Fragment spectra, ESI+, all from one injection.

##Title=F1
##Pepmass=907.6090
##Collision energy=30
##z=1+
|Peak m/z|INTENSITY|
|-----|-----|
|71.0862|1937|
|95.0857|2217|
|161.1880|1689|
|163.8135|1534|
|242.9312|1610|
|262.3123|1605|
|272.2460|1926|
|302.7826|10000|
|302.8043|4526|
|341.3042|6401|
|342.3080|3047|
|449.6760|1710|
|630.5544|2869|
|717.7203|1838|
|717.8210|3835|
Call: Ion formula probably C47H89NO13P+. The selected precursor is its M+1 isotope peak. tR 12.5 min.

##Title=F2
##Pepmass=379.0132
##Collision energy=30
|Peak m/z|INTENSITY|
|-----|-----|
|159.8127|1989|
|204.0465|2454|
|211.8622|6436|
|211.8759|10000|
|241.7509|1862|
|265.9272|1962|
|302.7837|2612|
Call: Likely inorganic or metal-containing ion. Estimated probability 0.65. tR 12.6 min.

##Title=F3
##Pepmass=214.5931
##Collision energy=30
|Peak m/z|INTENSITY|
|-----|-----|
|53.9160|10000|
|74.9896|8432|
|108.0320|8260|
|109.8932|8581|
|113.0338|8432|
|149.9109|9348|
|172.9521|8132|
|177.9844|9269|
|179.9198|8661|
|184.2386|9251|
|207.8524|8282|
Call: Likely inorganic or metal-containing ion. Estimated probability 0.65. tR 12.6 min.

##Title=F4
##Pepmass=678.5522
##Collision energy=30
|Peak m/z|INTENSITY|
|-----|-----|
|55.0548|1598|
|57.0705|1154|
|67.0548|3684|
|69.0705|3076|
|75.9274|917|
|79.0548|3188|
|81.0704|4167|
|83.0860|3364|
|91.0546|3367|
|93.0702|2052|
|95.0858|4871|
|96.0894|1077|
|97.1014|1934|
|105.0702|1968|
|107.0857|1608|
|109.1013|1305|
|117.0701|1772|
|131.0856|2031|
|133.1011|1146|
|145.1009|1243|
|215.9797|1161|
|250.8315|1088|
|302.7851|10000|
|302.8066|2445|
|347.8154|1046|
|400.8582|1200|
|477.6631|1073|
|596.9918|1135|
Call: Not annotated. tR 12.6 min.

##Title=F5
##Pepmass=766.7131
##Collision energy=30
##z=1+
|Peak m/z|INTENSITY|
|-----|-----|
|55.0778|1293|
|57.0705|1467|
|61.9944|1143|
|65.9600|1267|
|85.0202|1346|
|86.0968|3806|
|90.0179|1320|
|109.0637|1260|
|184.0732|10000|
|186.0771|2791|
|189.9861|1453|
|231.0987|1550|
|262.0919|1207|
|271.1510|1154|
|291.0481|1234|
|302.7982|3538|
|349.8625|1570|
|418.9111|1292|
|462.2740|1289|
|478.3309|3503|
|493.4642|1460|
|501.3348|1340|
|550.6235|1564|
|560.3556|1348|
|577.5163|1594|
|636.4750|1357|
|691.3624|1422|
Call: No annotation. The spectrum may be mixed. tR 12.5 min.

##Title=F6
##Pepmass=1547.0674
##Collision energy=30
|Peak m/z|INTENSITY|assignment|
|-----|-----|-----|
|124.9999|299||
|184.0732|10000|C5H15NO4P+|
|185.0767|622||
|198.0888|175||
Call: Ion formula probably C87H154NO17P2+. Estimated probability 0.72. tR 12.6 min.

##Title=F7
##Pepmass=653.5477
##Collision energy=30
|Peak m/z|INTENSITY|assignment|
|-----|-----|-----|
|55.0548|3093|C4H7+|
|57.0704|3096|C4H9+|
|67.0548|7139|C5H7+|
|69.0703|5073|C5H9+|
|71.0860|2024|C5H11+|
|74.9035|1076||
|79.0547|2664|C6H7+|
|81.0704|10000|C6H9+|
|83.0858|4146|C6H11+|
|85.1014|1246|C6H13+|
|91.0546|5371|C7H7+|
|93.0702|5195|C7H9+|
|95.0858|8262|C7H11+|
|97.1013|4209|C7H13+|
|105.0700|3542|C8H9+|
|107.0856|3445|C8H11+|
|109.1013|5728|C8H13+|
|111.1169|2158|C8H15+|
|117.0696|1494|C9H9+|
|119.0855|3511|C9H11+|
|121.1012|4819|C9H13+|
|123.1168|1490|C9H15+|
|131.0853|2737|C10H11+|
|133.1009|3611|C10H13+|
|135.1165|4119|C10H15+|
|140.9880|1277||
|145.1008|1256|C11H13+|
|147.1165|1857|C11H15+|
|149.1318|1440||
|155.0736|1089||
|203.1790|1573|C15H23+|
|295.9315|1232||
|302.7832|4116||
|302.8041|2559||
|445.6913|1257||
|448.3647|1144||
Call: C43H73O4+; most likely C43H74O5 as [M+H-H2O]+. No structure assigned. Estimated probability 0.86. tR 12.5 min.

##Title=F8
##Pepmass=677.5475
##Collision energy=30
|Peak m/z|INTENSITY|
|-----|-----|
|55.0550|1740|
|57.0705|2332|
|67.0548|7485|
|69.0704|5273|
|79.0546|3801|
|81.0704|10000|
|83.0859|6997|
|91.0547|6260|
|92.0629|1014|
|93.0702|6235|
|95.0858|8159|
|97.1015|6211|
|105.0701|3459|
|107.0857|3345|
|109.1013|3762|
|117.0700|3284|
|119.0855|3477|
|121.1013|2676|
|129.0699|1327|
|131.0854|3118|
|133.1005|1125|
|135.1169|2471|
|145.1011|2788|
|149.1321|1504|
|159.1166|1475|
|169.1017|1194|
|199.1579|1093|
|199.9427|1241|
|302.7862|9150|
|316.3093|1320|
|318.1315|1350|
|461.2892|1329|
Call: Unknown. tR 12.6 min.

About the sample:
Instrument: Thermo Q Exactive HF-X Orbitrap
Method: data-dependent MS2, positive mode
Run type: pooled QC
This injection: chromatography: Reversed phase; Thermo Accucore C30 (150 x 2.1mm,2.6um); material: Hep3B Cells
Dataset: Hep3B PNPLA3 wild type and PNPLA3(I148M) lipidomics
